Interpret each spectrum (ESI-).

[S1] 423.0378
very strong (above 60% of base peak):
328.0580 [C17H12O7-•]
strong (25-60%):
313.0361 [C16H9O7-]
medium (5-25%):
343.0849
Call: Likely formula C18H16O10S ([M-H]-, ion C18H15O10S-). Class: Flavonoids. Confidence 0.98. RT = 5.2 min Collision energy 30.
Ranked candidates for C18H16O10S [M-H]-: 0.06 Mikanin 3-O-sulfate, COc1ccc(-c2oc3cc(OC)c(OC)c(O)c3c(=O)c2OS(=O)(=O)O)cc1; 0.04 Quercetin 7,3',4'-trimethyl ether 3-sulfate, COc1cc(O)c2c(=O)c(OS(=O)(=O)O)c(-c3ccc(OC)c(OC)c3)oc2c1; 0.04 COc1ccc(-c2oc3cc(OS(=O)(=O)O)c(OC)c(O)c3c(=O)c2OC)cc1 (in silico); 0.86 none of these

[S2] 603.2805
very strong (above 60% of base peak):
603.2823 [precursor], 161.0249 [C9H5O3-]
medium (5-25%):
179.0355 [C9H7O4-], 140.5573
Call: Ion formula probably C32H43O11-. Confidence 0.68. RT = 4.9 min Collision energy 30.

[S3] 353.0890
very strong (above 60% of base peak):
191.0559 [C7H11O6-]
medium (5-25%):
205.8271, 135.0462
Call: Likely Chlorogenic Acid, O=C(C=Cc1ccc(O)c(O)c1)OC1CC(O)(C(=O)O)CC(O)C1O or a close isomer (C16H18O9, [M-H]-). Confidence 0.84. RT = 5.0 min Collision energy 30.
Ranked candidates for C16H18O9 [M-H]-: 0.24 Chlorogenic Acid, O=C(C=Cc1ccc(O)c(O)c1)OC1CC(O)(C(=O)O)CC(O)C1O; 0.05 1-Caffeoylquinic acid, O=C(C=Cc1ccc(O)c(O)c1)OC1(C(=O)O)CC(O)C(O)C(O)C1; 0.04 Cryptochlorogenic acid, O=C(C=Cc1ccc(O)c(O)c1)OC1C(O)CC(O)(C(=O)O)CC1O; 0.04 O=C(C=Cc1ccc(O)c(O)c1)OC1CC(O)CC(O)(C(=O)O)C1O; 0.63 none of these

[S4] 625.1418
very strong (above 60% of base peak):
300.0278 [C15H8O7-•]
strong (25-60%):
625.1439 [precursor]
medium (5-25%):
301.0326
Call: Likely Quercetin 3-O-sophoroside, O=c1c(OC2OC(CO)C(O)C(O)C2OC2OC(CO)C(O)C(O)C2O)c(-c2ccc(O)c(O)c2)oc2cc(O)cc(O)c12 or a close isomer (C27H30O17, [M-H]-). Class: Flavonoids. Confidence 0.84. RT = 4.9 min Collision energy 30.

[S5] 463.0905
very strong (above 60% of base peak):
300.0265 [C15H8O7-•]
strong (25-60%):
301.0342 [C15H9O7-]
medium (5-25%):
271.0252
Call: Likely Hyperoside, O=c1c(OC2OC(CO)C(O)C(O)C2O)c(-c2ccc(O)c(O)c2)oc2cc(O)cc(O)c12 or a close isomer (C21H20O12, [M-H]-). Class: Flavonoids. Confidence 0.81. RT = 4.9 min Collision energy 30.
Ranked candidates for C21H20O12 [M-H]-: 0.28 Hyperoside, O=c1c(OC2OC(CO)C(O)C(O)C2O)c(-c2ccc(O)c(O)c2)oc2cc(O)cc(O)c12; 0.09 Isoquercitroside, O=c1c(OC2OC(C(O)CO)C(O)C2O)c(-c2ccc(O)c(O)c2)oc2cc(O)cc(O)c12; 0.63 none of these

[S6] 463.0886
very strong (above 60% of base peak):
300.0273 [C15H8O7-•]
strong (25-60%):
301.0338 [C15H9O7-]
Call: Likely Hyperoside, O=c1c(OC2OC(CO)C(O)C(O)C2O)c(-c2ccc(O)c(O)c2)oc2cc(O)cc(O)c12 or a close isomer (C21H20O12, [M-H]-). Class: Flavonoids. Confidence 0.81. RT = 5.1 min Collision energy 30.
Ranked candidates for C21H20O12 [M-H]-: 0.28 Hyperoside, O=c1c(OC2OC(CO)C(O)C(O)C2O)c(-c2ccc(O)c(O)c2)oc2cc(O)cc(O)c12; 0.09 Isoquercitroside, O=c1c(OC2OC(C(O)CO)C(O)C2O)c(-c2ccc(O)c(O)c2)oc2cc(O)cc(O)c12; 0.63 none of these

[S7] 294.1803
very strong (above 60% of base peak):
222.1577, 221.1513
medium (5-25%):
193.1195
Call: Ion formula probably C17H25O4-. The selected precursor is its M+1 isotope peak. RT = 4.9 min Collision energy 30.

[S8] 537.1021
very strong (above 60% of base peak):
375.0715 [C18H15O9-]
medium (5-25%):
201.0140, 161.0235 [C9H5O3- (*C(=O)C=Cc1ccc(O)c(O)c1)]
Call: Likely 3,4-di-O-caffeoylquinic acid, O=C(C=Cc1ccc(O)c(O)c1)OC1CC(O)(C(=O)O)CC(O)C1OC(=O)C=Cc1ccc(O)c(O)c1 (C25H24O12, [M+Na-2H]-). Class: Organooxygen compounds. Another ion of the same compound would help confirm this. Confidence 0.74. RT = 5.1 min Collision energy 30.

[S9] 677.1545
very strong (above 60% of base peak):
515.1193 [C25H23O12-], 353.0895
Call: Likely 3,4,5-tricaffeoylquinic acid, O=C(C=Cc1ccc(O)c(O)c1)OC1CC(O)(C(=O)O)CC(OC(=O)C=Cc2ccc(O)c(O)c2)C1OC(=O)C=Cc1ccc(O)c(O)c1 or a close isomer (C34H30O15, [M-H]-). Confidence 0.83. RT = 4.9 min Collision energy 30.
Ranked candidates for C34H30O15 [M-H]-: 0.34 3,4,5-tricaffeoylquinic acid, O=C(C=Cc1ccc(O)c(O)c1)OC1CC(O)(C(=O)O)CC(OC(=O)C=Cc2ccc(O)c(O)c2)C1OC(=O)C=Cc1ccc(O)c(O)c1; 0.18 1,3,5-Tricaffeoylquinic acid, O=C(C=Cc1ccc(O)c(O)c1)OC1CC(OC(=O)C=Cc2ccc(O)c(O)c2)(C(=O)O)CC(OC(=O)C=Cc2ccc(O)c(O)c2)C1O; 0.05 O=C(C=Cc1ccc(O)c(O)c1)OC1CC(OC(=O)C=Cc2ccc(O)c(O)c2)(C(=O)O)CC(O)C1OC(=O)C=Cc1ccc(O)c(O)c1; 0.05 O=C(C=Cc1ccc(O)c(O)c1)OC1CCC(O)(C(=O)O)C(OC(=O)C=Cc2ccc(O)c(O)c2)C1OC(=O)C=Cc1ccc(O)c(O)c1; 0.38 none of these

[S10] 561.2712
very strong (above 60% of base peak):
161.0239 [C9H5O3-]
strong (25-60%):
561.2742 [precursor]
medium (5-25%):
179.0341 [C9H7O4-]
Call: Likely formula C30H42O10 ([M-H]-, ion C30H41O10-). Class: Prenol lipids. Confidence 0.92. RT = 5.0 min Collision energy 30.

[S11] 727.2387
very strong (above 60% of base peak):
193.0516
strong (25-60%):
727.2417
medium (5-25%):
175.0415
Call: Ion formula probably C40H39O13-. This scan alone may not settle the call. RT = 5.0 min Collision energy 30.

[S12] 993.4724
very strong (above 60% of base peak):
463.2318
medium (5-25%):
507.2188, 153.0170 [C5H6NaO4-], 113.0242 [C5H5O3-]
Call: Ion formula probably C48H74NaO20-. Another ion of the same compound would help confirm this. Confidence 0.72. RT = 5.0 min Collision energy 30.

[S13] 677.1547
very strong (above 60% of base peak):
515.3205, 515.1189 [C25H23O12-], 353.0904, 173.0462 [C7H9O5-]
Call: [M-H]- of C34H30O15; best candidate, uncertain: 3,4,5-tricaffeoylquinic acid, O=C(C=Cc1ccc(O)c(O)c1)OC1CC(O)(C(=O)O)CC(OC(=O)C=Cc2ccc(O)c(O)c2)C1OC(=O)C=Cc1ccc(O)c(O)c1. Confidence 0.67. RT = 5.1 min Collision energy 30.
Ranked candidates for C34H30O15 [M-H]-: 0.67 3,4,5-tricaffeoylquinic acid, O=C(C=Cc1ccc(O)c(O)c1)OC1CC(O)(C(=O)O)CC(OC(=O)C=Cc2ccc(O)c(O)c2)C1OC(=O)C=Cc1ccc(O)c(O)c1; 0.10 1,3,5-Tricaffeoylquinic acid, O=C(C=Cc1ccc(O)c(O)c1)OC1CC(OC(=O)C=Cc2ccc(O)c(O)c2)(C(=O)O)CC(OC(=O)C=Cc2ccc(O)c(O)c2)C1O; 0.03 O=C(C=Cc1ccc(O)c(O)c1)OC1CC(OC(=O)C=Cc2ccc(O)c(O)c2)(C(=O)O)CC(O)C1OC(=O)C=Cc1ccc(O)c(O)c1; 0.20 none of these

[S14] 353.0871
very strong (above 60% of base peak):
191.0560 [C7H11O6-]
medium (5-25%):
127.0396 [C6H7O3-]
Call: Composition C16H17O9-; not identified further. Class: Cinnamic acids and derivatives. Confidence 1.00. RT = 5.0 min Collision energy 30.

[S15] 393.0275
very strong (above 60% of base peak):
298.0493 [C16H10O6-•], 283.0257
strong (25-60%):
313.0697
Call: Likely formula C17H14O9S ([M-H]-, ion C17H13O9S-). Confidence 0.99. RT = 5.1 min Collision energy 30.

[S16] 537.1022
very strong (above 60% of base peak):
375.0704
strong (25-60%):
201.0161 [C9H6NaO4-]
medium (5-25%):
179.0380, 173.0454 [C7H9O5-]
Call: Likely 3,4-di-O-caffeoylquinic acid, O=C(C=Cc1ccc(O)c(O)c1)OC1CC(O)(C(=O)O)CC(O)C1OC(=O)C=Cc1ccc(O)c(O)c1 (C25H24O12, [M+Na-2H]-). Class: Organooxygen compounds. Another ion of the same compound would help confirm this. Confidence 0.74. RT = 4.9 min Collision energy 30.

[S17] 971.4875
very strong (above 60% of base peak):
441.2508 [C23H37O8-], 221.0669 [C8H13O7-]
strong (25-60%):
161.0457 [C6H9O5-], 149.0435, 143.0346 [C6H7O4-]
Call: Ion formula probably C48H75O20-. This scan alone may not settle the call. Confidence 0.73. RT = 5.0 min Collision energy 30.
Ranked candidates for C47H74O18 [M+HCOO]-: 0.26 Purpurea glycoside A, CC1OC(OC2C(C)OC(OC3CCC4(C)C(CCC5C4CCC4(C)C(C6=CC(=O)OC6)CCC54O)C3)CC2OC2CC(OC3OC(CO)C(O)C(O)C3O)C(O)C(C)O2)CC(O)C1O; 0.74 none of these

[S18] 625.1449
very strong (above 60% of base peak):
625.1411 [precursor], 300.0281 [C15H8O7-•]
strong (25-60%):
301.0412 [C8H13O12-]
medium (5-25%):
265.3326
Call: Likely Quercetin 3-O-sophoroside, O=c1c(OC2OC(CO)C(O)C(O)C2OC2OC(CO)C(O)C(O)C2O)c(-c2ccc(O)c(O)c2)oc2cc(O)cc(O)c12 or a close isomer (C27H30O17, [M-H]-). This scan alone may not settle the call. Confidence 0.76. RT = 5.1 min Collision energy 30.
Ranked candidates for C27H30O17 [M-H]-: 0.15 Quercetin 3-O-sophoroside, O=c1c(OC2OC(CO)C(O)C(O)C2OC2OC(CO)C(O)C(O)C2O)c(-c2ccc(O)c(O)c2)oc2cc(O)cc(O)c12; 0.85 none of these

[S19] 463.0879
very strong (above 60% of base peak):
300.0275 [C15H8O7-•]
strong (25-60%):
301.0347 [C15H9O7-]
Call: Likely Hyperoside, O=c1c(OC2OC(CO)C(O)C(O)C2O)c(-c2ccc(O)c(O)c2)oc2cc(O)cc(O)c12 or a close isomer (C21H20O12, [M-H]-). Class: Flavonoids. Confidence 0.81. RT = 4.9 min Collision energy 30.
Ranked candidates for C21H20O12 [M-H]-: 0.28 Hyperoside, O=c1c(OC2OC(CO)C(O)C(O)C2O)c(-c2ccc(O)c(O)c2)oc2cc(O)cc(O)c12; 0.09 Isoquercitroside, O=c1c(OC2OC(C(O)CO)C(O)C2O)c(-c2ccc(O)c(O)c2)oc2cc(O)cc(O)c12; 0.63 none of these

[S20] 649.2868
very strong (above 60% of base peak):
605.2991 [C32H45O11- (loss of CO2)]
medium (5-25%):
161.0248 [C9H5O3-]
Call: Ion formula probably C33H45O13-. This scan alone may not settle the call. Confidence 0.82. RT = 5.0 min Collision energy 30.

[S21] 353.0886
very strong (above 60% of base peak):
191.0552 [C7H11O6- quinate]
medium (5-25%):
135.0466
Call: Likely Chlorogenic Acid, O=C(C=Cc1ccc(O)c(O)c1)OC1CC(O)(C(=O)O)CC(O)C1O (C16H18O9, [M-H]-). Confidence 0.78. RT = 5.2 min Collision energy 30.
Ranked candidates for C16H18O9 [M-H]-: 0.78 Chlorogenic Acid, O=C(C=Cc1ccc(O)c(O)c1)OC1CC(O)(C(=O)O)CC(O)C1O; 0.07 Cryptochlorogenic acid, O=C(C=Cc1ccc(O)c(O)c1)OC1C(O)CC(O)(C(=O)O)CC1O; 0.04 1-Caffeoylquinic acid, O=C(C=Cc1ccc(O)c(O)c1)OC1(C(=O)O)CC(O)C(O)C(O)C1; 0.11 none of these

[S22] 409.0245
very strong (above 60% of base peak):
314.0429 [C16H10O7-•], 299.0198
medium (5-25%):
329.0716
weak (below 5%):
216.6067
Call: Likely formula C17H14O10S ([M-H]-, ion C17H13O10S-). Class: Flavonoids. Confidence 0.99. RT = 5.1 min Collision energy 30.

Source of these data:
Organism or sample type: Ipomoea batatas
Instrument: Shimadzu LCMS-9030
Material: leaves
Method: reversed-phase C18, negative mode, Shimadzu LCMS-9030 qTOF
Extract: 80% methanol
Strain: Bellevue
Sample: sample source: leaves Biological Replication; chromatography: Reversed phase; Shim pack Velox C18 (100 x 2.1 mm, 2.7 um)
Data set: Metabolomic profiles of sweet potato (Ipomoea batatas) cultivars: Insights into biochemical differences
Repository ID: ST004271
